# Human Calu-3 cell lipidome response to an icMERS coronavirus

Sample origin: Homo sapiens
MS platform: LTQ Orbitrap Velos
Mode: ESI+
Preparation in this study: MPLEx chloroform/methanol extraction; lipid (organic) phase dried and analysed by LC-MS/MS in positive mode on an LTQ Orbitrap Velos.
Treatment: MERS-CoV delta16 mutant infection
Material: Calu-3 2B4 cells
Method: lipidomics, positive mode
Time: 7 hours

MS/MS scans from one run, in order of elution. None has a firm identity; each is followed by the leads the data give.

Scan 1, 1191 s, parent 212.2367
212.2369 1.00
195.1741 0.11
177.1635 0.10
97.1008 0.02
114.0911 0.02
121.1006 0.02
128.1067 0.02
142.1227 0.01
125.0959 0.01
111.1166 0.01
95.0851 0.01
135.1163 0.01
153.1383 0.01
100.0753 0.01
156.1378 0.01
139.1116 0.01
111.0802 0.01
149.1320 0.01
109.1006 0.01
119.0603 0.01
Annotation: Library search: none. No formula scored well. By mass alone: 111.1166 C8H15+, 97.1008 C7H13+.

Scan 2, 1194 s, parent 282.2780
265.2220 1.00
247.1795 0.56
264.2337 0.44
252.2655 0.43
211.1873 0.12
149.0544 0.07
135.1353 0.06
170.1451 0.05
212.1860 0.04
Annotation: Tentative composition C18H36NO+.

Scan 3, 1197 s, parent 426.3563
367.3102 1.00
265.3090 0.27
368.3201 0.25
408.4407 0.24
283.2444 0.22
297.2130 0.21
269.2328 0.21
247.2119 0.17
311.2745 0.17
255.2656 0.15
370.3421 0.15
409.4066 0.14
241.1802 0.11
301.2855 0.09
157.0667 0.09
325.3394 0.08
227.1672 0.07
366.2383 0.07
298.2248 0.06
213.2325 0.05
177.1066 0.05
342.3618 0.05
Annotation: Composition C25H48NO4+; not identified further. A better scan would help confirm this.

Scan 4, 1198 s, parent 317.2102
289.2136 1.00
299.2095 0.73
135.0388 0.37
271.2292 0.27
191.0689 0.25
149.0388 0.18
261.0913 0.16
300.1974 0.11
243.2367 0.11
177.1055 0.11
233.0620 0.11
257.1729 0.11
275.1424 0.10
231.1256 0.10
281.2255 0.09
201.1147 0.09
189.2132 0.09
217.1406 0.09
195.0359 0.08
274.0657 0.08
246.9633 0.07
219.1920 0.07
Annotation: Composition C20H29O3+; not identified further. A better scan would help confirm this.

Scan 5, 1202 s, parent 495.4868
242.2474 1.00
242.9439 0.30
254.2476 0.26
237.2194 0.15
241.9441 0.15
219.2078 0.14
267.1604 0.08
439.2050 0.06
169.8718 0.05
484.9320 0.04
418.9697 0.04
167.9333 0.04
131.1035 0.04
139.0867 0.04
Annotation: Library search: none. Tentative formulas, best first: C31H63N2O2+ (38% of fragment height).

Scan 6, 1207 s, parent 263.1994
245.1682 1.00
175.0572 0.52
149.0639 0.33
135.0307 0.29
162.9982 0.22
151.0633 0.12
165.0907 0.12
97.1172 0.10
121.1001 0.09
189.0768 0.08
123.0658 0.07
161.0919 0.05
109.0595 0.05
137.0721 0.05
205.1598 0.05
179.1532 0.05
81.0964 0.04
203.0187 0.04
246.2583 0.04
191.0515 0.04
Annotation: Composition C17H27O2+; not identified further. A better scan would help confirm this. Much of the strong signal is not assigned to this ion.

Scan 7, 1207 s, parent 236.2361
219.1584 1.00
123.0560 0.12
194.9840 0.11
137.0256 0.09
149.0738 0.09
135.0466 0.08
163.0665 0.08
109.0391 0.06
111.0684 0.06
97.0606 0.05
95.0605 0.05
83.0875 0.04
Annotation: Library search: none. No formula scored well.

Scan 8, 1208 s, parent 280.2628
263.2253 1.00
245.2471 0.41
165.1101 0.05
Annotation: Tentative composition C18H34NO+.

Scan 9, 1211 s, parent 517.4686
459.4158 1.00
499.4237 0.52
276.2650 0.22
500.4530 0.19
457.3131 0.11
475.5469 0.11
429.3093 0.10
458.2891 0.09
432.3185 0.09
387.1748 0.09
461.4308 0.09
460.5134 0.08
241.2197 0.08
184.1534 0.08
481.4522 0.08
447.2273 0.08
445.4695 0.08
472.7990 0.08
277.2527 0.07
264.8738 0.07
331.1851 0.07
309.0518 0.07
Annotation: Tentative composition C31H62N2NaO2+. Another ion of the same compound would help confirm this.
Peak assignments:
  276.2650 = C17H35NNa+
  277.2527 = C19H33O+
  459.4158 = C29H56NaO2+
  461.4308 = C29H58NaO2+

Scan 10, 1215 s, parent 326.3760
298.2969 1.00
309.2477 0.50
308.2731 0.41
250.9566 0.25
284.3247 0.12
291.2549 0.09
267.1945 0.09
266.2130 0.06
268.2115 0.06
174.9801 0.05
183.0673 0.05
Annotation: Tentative composition C22H48N+. A better scan would help confirm this.

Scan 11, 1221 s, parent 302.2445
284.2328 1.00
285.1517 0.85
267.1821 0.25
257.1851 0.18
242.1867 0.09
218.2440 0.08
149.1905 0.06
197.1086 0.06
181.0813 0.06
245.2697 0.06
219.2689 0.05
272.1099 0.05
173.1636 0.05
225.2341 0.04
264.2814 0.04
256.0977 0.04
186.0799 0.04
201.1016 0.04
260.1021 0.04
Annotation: Composition C18H33NNaO+; not identified further. Another ion of the same compound would help confirm this.

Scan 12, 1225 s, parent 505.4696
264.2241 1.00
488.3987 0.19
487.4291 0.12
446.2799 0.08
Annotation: Tentative composition C30H62N2NaO2+. Another ion of the same compound would help confirm this. Much of the strong signal is not assigned to this ion.

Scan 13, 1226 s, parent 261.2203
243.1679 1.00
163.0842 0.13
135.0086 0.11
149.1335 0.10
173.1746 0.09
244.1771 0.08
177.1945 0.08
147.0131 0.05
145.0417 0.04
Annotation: Composition C18H29O+; not identified further. A better scan would help confirm this. Much of the strong signal is not assigned to this ion.

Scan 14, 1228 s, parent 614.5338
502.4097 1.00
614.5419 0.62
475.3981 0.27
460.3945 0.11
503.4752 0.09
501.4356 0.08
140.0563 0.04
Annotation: Likely inorganic or metal-containing ion. A better scan would help confirm this.

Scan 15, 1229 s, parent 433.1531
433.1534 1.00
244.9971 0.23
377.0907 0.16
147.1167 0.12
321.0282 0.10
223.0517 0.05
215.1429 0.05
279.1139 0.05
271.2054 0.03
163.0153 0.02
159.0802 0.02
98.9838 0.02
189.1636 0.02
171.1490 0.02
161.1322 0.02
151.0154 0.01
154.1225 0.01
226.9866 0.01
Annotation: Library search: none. Tentative formulas, best first: C24H27NaO4P+ (94% of fragment height). Losses from the precursor: C4H8 to 377.0907. By mass alone: 171.1490 C9H19N2O+, 161.1322 C12H17+, 154.1225 C9H16NO+, 147.1167 C11H15+.

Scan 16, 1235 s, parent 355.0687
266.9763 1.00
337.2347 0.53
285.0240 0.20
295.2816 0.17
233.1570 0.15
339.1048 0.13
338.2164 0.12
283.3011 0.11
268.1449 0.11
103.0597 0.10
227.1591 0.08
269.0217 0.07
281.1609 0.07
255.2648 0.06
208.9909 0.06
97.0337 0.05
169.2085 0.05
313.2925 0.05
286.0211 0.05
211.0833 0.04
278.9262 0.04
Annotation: Likely siloxane background ion. A better scan would help confirm this.

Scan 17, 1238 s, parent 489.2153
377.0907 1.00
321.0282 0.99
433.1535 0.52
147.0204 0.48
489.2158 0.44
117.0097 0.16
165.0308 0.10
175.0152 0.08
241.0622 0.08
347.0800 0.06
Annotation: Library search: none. Tentative formulas, best first: C28H35NaO4P+ (95% of fragment height). Losses from the precursor: C4H8 to 433.1535.

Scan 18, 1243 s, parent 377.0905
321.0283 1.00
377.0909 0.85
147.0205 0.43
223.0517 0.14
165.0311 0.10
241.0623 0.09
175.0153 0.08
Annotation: Likely metal adduct ion.

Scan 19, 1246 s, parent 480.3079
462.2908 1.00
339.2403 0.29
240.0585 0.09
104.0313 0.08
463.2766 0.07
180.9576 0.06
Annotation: Composition C23H47NO7P+; not identified further. A better scan would help confirm this.

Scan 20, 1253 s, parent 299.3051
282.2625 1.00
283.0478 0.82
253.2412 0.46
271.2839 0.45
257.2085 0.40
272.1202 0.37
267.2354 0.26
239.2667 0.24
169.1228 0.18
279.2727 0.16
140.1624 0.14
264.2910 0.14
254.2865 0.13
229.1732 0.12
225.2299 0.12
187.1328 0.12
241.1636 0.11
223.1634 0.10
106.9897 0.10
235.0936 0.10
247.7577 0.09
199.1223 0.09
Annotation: Tentative composition C18H39N2O+. A better scan would help confirm this.

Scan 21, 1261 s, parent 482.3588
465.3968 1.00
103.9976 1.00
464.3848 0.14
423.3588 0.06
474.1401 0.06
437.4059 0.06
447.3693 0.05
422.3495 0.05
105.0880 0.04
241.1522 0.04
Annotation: Composition C24H53NO6P+; not identified further. A better scan would help confirm this.

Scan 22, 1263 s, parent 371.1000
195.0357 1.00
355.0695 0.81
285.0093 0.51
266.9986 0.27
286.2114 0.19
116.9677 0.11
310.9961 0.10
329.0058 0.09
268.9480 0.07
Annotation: Likely siloxane background ion.
